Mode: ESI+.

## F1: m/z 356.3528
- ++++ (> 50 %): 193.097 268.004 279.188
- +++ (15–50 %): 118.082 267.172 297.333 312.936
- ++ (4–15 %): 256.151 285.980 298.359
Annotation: Ion formula probably C22H46NO2+. Much of the strong signal is not assigned to this ion. tR 1468 s.

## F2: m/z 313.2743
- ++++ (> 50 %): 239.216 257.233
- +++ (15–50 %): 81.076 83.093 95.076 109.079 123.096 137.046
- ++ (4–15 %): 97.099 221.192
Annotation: Ion formula probably C19H37O3+. A better scan would help confirm this. Much of the strong signal is not assigned to this ion. tR 1465 s.

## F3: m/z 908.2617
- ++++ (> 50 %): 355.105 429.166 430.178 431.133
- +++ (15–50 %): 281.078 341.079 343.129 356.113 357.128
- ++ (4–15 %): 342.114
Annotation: Reads as siloxane background ion. A better scan would help confirm this. tR 1458 s.

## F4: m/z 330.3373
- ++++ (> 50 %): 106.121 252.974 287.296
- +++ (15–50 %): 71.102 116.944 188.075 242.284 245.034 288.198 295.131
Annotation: The ion is C20H44NO2+. Much of the strong signal is not assigned to this ion. tR 1472 s.

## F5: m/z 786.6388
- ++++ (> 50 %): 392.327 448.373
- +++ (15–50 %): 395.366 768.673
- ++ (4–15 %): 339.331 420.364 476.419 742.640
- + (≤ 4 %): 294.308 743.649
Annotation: Ion formula probably C45H89NO7P+. A better scan would help confirm this. tR 1503 s.

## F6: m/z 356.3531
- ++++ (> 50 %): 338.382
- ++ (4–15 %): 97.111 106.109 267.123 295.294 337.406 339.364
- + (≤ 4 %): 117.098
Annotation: The ion is C22H46NO2+. Much of the strong signal is not assigned to this ion. tR 1497 s.

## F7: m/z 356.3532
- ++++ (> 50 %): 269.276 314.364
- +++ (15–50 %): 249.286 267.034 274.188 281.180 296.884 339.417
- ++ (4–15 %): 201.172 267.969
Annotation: Ion formula probably C22H46NO2+. tR 1479 s.

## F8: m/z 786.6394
- ++++ (> 50 %): 395.353 [C25H47O3+]
- +++ (15–50 %): 184.074 [C5H15NO4P+] 392.293 [C20H43NO4P+]
- ++ (4–15 %): 97.101 [C7H13+] 294.316 [C20H40N+] 313.275 [C19H37O3+] 321.316 [C22H41O+] 367.322 [C23H43O3+] 423.384 [C27H51O3+]
- + (≤ 4 %): 95.086
Annotation: A weak lead: PE O-40:2, C45H88NO7P, [M+H]+. tR 1495 s.

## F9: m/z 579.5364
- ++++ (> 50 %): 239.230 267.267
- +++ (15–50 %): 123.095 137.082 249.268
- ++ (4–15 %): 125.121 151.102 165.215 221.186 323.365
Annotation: The ion is C37H71O4+. A better scan would help confirm this. tR 1462 s.

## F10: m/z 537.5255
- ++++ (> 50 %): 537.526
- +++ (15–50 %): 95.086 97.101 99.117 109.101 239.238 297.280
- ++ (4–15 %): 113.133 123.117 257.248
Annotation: Tentative formulas, best first: C35H69O3+ (score 0.88, explains 91%). The first would be C35H68O3 as [M+H]+. Under C35H69O3+: peaks explained: 297.280 C19H37O2+, 257.248 C16H33O2+, 239.238 C16H31O+, 123.117 C9H15+, 113.133 C8H17+, 109.101 C8H13+, 99.117 C7H15+, 97.101 C7H13+, 95.086 C7H11+. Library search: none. tR 1462 s.

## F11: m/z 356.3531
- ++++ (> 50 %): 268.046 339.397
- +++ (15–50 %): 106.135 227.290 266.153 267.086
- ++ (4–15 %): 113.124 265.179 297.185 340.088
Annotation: The ion is C22H46NO2+. Much of the strong signal is not assigned to this ion. tR 1454 s.

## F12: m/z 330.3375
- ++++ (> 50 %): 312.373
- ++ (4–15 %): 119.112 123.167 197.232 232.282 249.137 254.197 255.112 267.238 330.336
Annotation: Ion formula probably C20H44NO2+. Much of the strong signal is not assigned to this ion. tR 1457 s.

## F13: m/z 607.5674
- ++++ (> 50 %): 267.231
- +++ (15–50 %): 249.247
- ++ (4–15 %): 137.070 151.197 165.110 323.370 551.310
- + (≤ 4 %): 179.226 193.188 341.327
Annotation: The ion is C39H75O4+. A better scan would help confirm this. tR 1512 s.

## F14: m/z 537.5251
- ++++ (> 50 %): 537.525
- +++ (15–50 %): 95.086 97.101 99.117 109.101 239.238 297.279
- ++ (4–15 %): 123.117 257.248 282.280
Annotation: Tentative formulas, best first: C35H69O3+ (score 0.77, explains 87%). The first would be C35H68O3 as [M+H]+. Under C35H69O3+: main product ions: 297.279 C19H37O2+, 257.248 C16H33O2+, 239.238 C16H31O+, 123.117 C9H15+, 109.101 C8H13+, 99.117 C7H15+, 97.101 C7H13+, 95.086 C7H11+. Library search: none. tR 1471 s.

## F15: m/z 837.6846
- ++++ (> 50 %): 654.618 837.691 [precursor]
- +++ (15–50 %): 92.966 778.611 [C44H86NNaO6P+ (C3H9N lost)]
- ++ (4–15 %): 93.077 146.982 [C2H5NaO4P+]
Annotation: C47H95N2NaO6P+; most likely C47H95N2O6P as [M+Na]+. No structure assigned. tR 1475 s.

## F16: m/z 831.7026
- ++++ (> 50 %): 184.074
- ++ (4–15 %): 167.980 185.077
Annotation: A weak lead: PC O-40:1, C48H96NO7P, [M+H]+. The selected precursor is its M+1 isotope peak. tR 1495 s.

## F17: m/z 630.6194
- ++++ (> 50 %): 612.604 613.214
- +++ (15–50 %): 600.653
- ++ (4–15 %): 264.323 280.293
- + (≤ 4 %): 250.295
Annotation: Reads as inorganic or metal-containing ion. tR 1486 s.

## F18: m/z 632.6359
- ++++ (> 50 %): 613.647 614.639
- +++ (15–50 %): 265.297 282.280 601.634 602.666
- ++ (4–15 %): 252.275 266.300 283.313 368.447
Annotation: Ion formula probably C42H82NO2+. A better scan would help confirm this. Much of the strong signal is not assigned to this ion. tR 1477 s.

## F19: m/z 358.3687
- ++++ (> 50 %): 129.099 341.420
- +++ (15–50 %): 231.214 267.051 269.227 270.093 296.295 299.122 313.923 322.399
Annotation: The ion is C22H48NO2+. tR 1457 s.

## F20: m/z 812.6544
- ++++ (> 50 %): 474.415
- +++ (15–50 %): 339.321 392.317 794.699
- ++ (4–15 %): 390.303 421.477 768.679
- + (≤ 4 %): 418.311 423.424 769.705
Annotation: The ion is C47H91NO7P+. A better scan would help confirm this. tR 1499 s.

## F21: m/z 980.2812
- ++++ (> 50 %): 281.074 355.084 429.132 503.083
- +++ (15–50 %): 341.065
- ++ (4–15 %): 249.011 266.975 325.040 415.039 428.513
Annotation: Reads as siloxane background ion. A better scan would help confirm this. tR 1489 s.

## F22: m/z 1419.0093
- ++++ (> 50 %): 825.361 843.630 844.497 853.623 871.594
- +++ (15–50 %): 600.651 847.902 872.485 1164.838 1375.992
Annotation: Ion formula probably C77H146NO17P2+. tR 1512 s.

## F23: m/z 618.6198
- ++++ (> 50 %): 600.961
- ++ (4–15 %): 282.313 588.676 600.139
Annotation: The ion is C41H80NO2+. A better scan would help confirm this. Much of the strong signal is not assigned to this ion. tR 1506 s.

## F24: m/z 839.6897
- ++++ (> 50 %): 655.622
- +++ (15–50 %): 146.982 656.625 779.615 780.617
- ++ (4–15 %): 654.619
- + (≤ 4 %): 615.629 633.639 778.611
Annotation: Ion formula probably C47H95N2NaO6P+. The selected precursor is its M+2 isotope peak. tR 1469 s.

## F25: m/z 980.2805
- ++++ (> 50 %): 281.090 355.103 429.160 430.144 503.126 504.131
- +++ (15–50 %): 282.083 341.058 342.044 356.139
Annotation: Reads as siloxane background ion. A better scan would help confirm this. tR 1488 s.

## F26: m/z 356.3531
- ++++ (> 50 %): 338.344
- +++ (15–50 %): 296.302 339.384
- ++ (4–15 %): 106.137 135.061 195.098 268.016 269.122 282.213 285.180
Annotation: The ion is C22H46NO2+. tR 1505 s.

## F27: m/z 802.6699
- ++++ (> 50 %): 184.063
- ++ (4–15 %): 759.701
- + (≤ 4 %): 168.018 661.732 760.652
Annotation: Ion formula probably C46H93NO7P+. A better scan would help confirm this. tR 1452 s.

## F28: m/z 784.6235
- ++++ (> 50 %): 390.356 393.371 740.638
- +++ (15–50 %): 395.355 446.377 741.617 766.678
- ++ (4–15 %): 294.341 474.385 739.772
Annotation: Ion formula probably C45H87NO7P+. A better scan would help confirm this. tR 1455 s.

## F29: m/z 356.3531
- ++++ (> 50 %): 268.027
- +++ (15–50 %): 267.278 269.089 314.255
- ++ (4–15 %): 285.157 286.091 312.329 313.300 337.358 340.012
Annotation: Ion formula probably C22H46NO2+. Much of the strong signal is not assigned to this ion. tR 1514 s.

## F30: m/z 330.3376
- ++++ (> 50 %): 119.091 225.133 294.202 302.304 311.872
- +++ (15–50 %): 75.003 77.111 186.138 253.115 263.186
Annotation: Ion formula probably C20H44NO2+. Much of the strong signal is not assigned to this ion. tR 1494 s.

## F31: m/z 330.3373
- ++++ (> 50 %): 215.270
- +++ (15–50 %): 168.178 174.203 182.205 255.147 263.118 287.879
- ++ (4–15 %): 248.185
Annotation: Ion formula probably C20H44NO2+. Much of the strong signal is not assigned to this ion. tR 1504 s.

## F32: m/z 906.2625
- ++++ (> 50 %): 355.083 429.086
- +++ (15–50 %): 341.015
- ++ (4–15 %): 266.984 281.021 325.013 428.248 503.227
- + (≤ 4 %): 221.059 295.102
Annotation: Reads as siloxane background ion. A better scan would help confirm this. tR 1458 s.

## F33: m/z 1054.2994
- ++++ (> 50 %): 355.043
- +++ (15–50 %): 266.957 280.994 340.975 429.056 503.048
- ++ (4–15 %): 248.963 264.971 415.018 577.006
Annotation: Reads as siloxane background ion. A better scan would help confirm this. tR 1514 s.

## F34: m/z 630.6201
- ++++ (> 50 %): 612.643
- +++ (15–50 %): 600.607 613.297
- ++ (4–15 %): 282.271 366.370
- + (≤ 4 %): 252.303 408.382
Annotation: Reads as inorganic or metal-containing ion. A better scan would help confirm this. tR 1475 s.

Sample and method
Organism: Homo sapiens
MS platform: LTQ Orbitrap Velos
This injection: strain: HEK293T; time: 48 h; treatment: viral protein NSP1 plasmid; material: cells
Study: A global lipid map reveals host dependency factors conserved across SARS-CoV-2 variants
